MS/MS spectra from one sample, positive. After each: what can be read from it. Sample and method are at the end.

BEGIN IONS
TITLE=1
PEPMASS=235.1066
235.1064 100 C12H15N2O3+ (precursor)
217.0963 17 C12H13N2O2+ (loss of H2O)
191.1168 6 C11H15N2O+ (loss of CO2)
217.1287 1
99.0435 1 C5H7O2+ (loss of C7H8N2O)
193.0964 1 C10H13N2O2+ (loss of C2H2O)
217.0605 1
72.8864 1
203.0817 1
189.1036 1
113.0589 1 C6H9O2+ (loss of C6H6N2O)
139.0381 1 C7H7O3+ (loss of C5H8N2)
113.9630 1
203.1099 1
137.0957 1 C9H13O+ (loss of C3H2N2O2)
128.0697 1 C6H10NO2+ (loss of C6H5NO)
175.0864 1 C10H11N2O+ (loss of C2H4O2)
143.0896 1
111.0436 1 C6H7O2+ (loss of C6H8N2O)
207.1136 1
203.0429 1
174.0906 1
END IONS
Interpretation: C12H15N2O3+; most likely C12H14N2O3 as [M+H]+. No structure assigned. Observed at 1.9 min.

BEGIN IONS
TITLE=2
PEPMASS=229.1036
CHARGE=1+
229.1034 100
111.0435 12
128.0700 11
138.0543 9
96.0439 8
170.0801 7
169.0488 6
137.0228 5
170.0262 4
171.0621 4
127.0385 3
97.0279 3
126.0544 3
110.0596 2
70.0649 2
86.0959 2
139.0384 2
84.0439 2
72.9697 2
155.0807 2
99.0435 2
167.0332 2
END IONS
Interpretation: Small ions: 170.0801 C8H12NO3+, 169.0488 C8H9O4+, 155.0807 C7H11N2O2+, 110.0596 C6H8NO+, 96.0439 C5H6NO+, 86.0959 C5H12N+, 84.0439 C4H6NO+. No formula scored well. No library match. Observed at 1.9 min.

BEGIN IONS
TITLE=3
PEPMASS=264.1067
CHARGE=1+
169.0487 100 C8H9O4+ (loss of C2H9NO3)
126.0543 42
137.0227 33 C7H5O3+ (loss of C3H13NO4)
199.0591 30 C9H11O5+ (loss of CH7NO2)
214.1062 25
196.0958 21
179.0330 21 C9H7O4+ (loss of CH11NO3)
84.0439 18
246.1108 18
114.0544 16
106.0857 16
96.0439 14
127.0383 13 C6H7O3+ (loss of C4H11NO4)
185.0436 12 C8H9O5+ (loss of C2H9NO2)
232.1169 12
167.0328 11 C8H7O4+ (loss of C2H11NO3)
211.0589 10 C10H11O5+ (loss of 2 H2O + NH3)
196.0595 9 C9H10NO4+ (loss of CH8O3)
218.1160 8
197.0432 8 C9H9O5+ (loss of CH9NO2)
154.0491 7 C7H8NO3+ (loss of C3H10O4)
182.0804 6 C9H12NO3+ (loss of CH6O4)
END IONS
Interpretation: Ion formula probably C10H18NO7+. Observed at 1.9 min.

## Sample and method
Source given for the study: environmental samples
Material: algae extract 15% in marine DOM
Extract: PPL solid-phase extraction
Method: laboratory 30
Project: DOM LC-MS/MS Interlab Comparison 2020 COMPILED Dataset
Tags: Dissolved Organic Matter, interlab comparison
